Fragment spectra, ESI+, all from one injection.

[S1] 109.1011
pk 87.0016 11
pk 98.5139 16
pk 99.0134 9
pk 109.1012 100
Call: Ion formula probably C8H13+. This scan alone may not settle the call. Eluted at 133 s.

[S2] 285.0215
pk 156.0114 100 C6H6NO2S+
pk 157.0104 15
pk 157.9296 4
pk 158.0069 5
pk 193.1221 4
pk 258.0891 5
pk 262.8813 4
pk 285.0194 45 C10H10ClN4O2S+ (precursor)
Call: Likely Sulfaclozine, Nc1ccc(S(=O)(=O)Nc2cncc(Cl)n2)cc1 or a close isomer (C10H9ClN4O2S, [M+H]+). This scan alone may not settle the call. Eluted at 135 s.
Ranked candidates for C10H9ClN4O2S [M+H]+: Sulfachloropyridazine, Nc1ccc(S(=O)(=O)Nc2ccc(Cl)nn2)cc1: 0.30; Sulfaclozine, Nc1ccc(S(=O)(=O)Nc2cncc(Cl)n2)cc1: 0.30; none of these: 0.40

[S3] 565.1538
pk 283.0603 30 C16H11O5+
pk 284.0656 5
pk 295.0591 5 C17H11O5+
pk 309.0738 7 C18H13O5+
pk 313.0703 42 C17H13O6+
pk 314.0765 6
pk 323.0890 5 C19H15O5+
pk 337.0695 17 C19H13O6+
pk 349.0721 5 C13H17O11+
pk 367.0804 7 C20H15O7+
pk 379.0785 10
pk 397.0899 12 C21H17O8+
pk 415.1027 18
pk 416.1071 3
pk 433.1109 100 C21H21O10+
pk 434.1151 20
pk 435.1161 5
pk 565.1546 64 C26H29O14+ (precursor)
Call: [M+H]+ of C26H28O14; a weak lead is O=c1cc(-c2ccc(O)cc2)oc2c(C3OC(CO)C(O)C(O)C3OC3OC(CO)C(O)C3O)c(O)cc(O)c12 or something close to it. Eluted at 134 s.
Ranked candidates for C26H28O14 [M+H]+: Isovitexin 2''-O-arabinoside, O=c1cc(-c2ccc(O)cc2)oc2cc(O)c(C3OC(CO)C(O)C(O)C3OC3OCC(O)C(O)C3O)c(O)c12: 0.10; O=c1cc(-c2ccc(O)cc2)oc2c(C3OC(CO)C(O)C(O)C3OC3OCC(O)C(O)C3O)c(O)cc(O)c12: 0.06; O=c1cc(-c2ccc(O)cc2)oc2c(C3OC(CO)C(O)C(O)C3OC3OC(CO)C(O)C3O)c(O)cc(O)c12: 0.04; none of these: 0.80

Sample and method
Source: Citrus sinensis
MS platform: maXis 4G
Extract: ethanol (100%)
Material: leaf
Study: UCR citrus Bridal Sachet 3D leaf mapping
Tags: citrus, orange, HLB, greening, leaf
MassIVE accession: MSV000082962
